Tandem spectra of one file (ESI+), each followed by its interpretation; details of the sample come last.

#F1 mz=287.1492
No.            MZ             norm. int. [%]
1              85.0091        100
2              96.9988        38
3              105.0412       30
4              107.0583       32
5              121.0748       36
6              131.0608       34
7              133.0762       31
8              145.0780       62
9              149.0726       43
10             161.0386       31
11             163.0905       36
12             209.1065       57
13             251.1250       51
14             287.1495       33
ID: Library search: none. No confident formula. RT = 2.7 min

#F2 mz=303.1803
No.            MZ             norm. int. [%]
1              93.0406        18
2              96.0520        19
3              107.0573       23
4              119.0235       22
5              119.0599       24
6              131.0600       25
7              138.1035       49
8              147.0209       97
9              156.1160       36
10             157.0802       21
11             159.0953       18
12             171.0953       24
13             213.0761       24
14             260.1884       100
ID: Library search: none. No confident formula. RT = 3.1 min

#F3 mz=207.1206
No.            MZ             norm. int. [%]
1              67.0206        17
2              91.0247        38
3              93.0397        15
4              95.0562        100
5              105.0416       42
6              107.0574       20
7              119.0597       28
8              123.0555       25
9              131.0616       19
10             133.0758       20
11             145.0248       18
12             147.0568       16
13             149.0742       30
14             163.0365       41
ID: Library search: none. No confident formula. RT = 2.8 min

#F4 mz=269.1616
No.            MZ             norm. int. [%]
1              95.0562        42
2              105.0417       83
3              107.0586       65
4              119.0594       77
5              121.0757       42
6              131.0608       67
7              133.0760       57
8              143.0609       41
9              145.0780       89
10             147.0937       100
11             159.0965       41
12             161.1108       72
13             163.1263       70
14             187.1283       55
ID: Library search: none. No confident formula. Fragments with one fitting formula: 121.0757 C7H9N2+. RT = 2.9 min

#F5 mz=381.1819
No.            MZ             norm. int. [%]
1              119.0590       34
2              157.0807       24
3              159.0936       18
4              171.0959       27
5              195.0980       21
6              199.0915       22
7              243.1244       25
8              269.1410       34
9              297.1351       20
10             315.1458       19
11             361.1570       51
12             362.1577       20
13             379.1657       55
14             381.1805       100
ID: Best ion formula, uncertain: C22H25N2O4+. A better scan would help confirm this. RT = 3.0 min

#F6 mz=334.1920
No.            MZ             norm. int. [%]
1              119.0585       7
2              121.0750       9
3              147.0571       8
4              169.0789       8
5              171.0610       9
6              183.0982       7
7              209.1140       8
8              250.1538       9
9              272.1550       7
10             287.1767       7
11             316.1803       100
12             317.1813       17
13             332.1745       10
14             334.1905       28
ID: Best ion formula, uncertain: C21H24N3O+. (p = 0.59). RT = 2.9 min.
Fragment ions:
316.1803 C21H22N3+ (H2O lost)
334.1905 C21H24N3O+ (precursor)

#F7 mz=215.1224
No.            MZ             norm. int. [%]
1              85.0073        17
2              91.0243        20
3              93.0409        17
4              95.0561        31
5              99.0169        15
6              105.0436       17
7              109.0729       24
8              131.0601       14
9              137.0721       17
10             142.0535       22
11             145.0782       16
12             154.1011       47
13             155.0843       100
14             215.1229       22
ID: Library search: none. No confident formula. RT = 2.7 min

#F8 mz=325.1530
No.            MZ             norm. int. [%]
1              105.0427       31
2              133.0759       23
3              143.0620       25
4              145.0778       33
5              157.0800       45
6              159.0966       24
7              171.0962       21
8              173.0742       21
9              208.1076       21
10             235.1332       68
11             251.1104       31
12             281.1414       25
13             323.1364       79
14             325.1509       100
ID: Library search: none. No confident formula. RT = 3.0 min

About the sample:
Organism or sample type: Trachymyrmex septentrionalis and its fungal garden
MS platform: impact HD
Study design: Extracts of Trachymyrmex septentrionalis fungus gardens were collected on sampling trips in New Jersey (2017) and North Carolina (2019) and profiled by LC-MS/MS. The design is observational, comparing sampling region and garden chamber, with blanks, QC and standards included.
Extract: dichloromethane:methanol 2:1
Material: fungus garden
Latitude and longitude as deposited: 34.93 N, 79.36 W
Study: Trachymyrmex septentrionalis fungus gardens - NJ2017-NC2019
Tags: Trachymyrmex septentrionalis, Fungus garden, Fungus-growing ants
Repository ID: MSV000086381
